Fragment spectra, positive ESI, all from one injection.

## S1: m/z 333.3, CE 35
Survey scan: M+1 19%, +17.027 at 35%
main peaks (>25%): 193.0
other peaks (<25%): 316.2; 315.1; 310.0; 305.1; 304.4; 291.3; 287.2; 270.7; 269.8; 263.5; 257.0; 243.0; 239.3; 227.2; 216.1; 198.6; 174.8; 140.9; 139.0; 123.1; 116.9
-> Ion formula probably C19H41O4+. This spectrum alone may not be enough to confirm it. Elutes at 1890 s.

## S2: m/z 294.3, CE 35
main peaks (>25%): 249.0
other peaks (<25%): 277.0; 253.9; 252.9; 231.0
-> Ion formula probably C15H36NO4+. This spectrum alone may not be enough to confirm it. Elutes at 1856 s.

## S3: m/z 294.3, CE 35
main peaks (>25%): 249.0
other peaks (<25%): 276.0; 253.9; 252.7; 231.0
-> Ion formula probably C15H36NO4+. This spectrum alone may not be enough to confirm it. The spectrum may be mixed. Elutes at 1854 s.

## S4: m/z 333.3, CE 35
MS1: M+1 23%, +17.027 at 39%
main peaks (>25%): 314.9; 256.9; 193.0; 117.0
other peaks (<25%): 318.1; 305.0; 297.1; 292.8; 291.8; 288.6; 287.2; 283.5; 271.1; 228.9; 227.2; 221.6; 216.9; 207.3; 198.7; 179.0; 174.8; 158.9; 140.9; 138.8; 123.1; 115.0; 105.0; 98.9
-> Ion formula probably C19H41O4+. This spectrum alone may not be enough to confirm it. Elutes at 1864 s.

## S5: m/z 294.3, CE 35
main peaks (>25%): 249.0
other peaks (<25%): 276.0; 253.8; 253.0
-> Ion formula probably C15H36NO4+. This spectrum alone may not be enough to confirm it. Elutes at 1882 s.

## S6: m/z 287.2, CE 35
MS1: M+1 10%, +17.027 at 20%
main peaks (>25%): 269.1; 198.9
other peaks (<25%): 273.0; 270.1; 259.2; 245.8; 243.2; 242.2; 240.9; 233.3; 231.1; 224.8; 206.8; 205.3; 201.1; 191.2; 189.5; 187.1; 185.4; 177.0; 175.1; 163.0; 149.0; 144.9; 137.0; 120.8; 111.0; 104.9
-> Ion formula probably C16H31O4+. This spectrum alone may not be enough to confirm it. Elutes at 1887 s.

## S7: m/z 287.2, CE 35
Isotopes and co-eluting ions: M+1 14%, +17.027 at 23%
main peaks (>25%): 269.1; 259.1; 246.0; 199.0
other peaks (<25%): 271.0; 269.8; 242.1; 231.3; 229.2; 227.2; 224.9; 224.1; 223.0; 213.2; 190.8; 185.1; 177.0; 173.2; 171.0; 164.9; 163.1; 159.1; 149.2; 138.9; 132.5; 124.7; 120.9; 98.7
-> Ion formula probably C16H31O4+. This spectrum alone may not be enough to confirm it. Elutes at 1861 s.

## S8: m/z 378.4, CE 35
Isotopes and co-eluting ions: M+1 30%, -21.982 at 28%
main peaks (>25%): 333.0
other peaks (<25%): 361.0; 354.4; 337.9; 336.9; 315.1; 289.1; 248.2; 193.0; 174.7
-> Ion formula probably C21H48NO4+. This spectrum alone may not be enough to confirm it. Elutes at 1851 s.

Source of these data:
MS platform: LTQ-FT (Thermo Fisher Scientific)
Sample: blank injection
Dataset: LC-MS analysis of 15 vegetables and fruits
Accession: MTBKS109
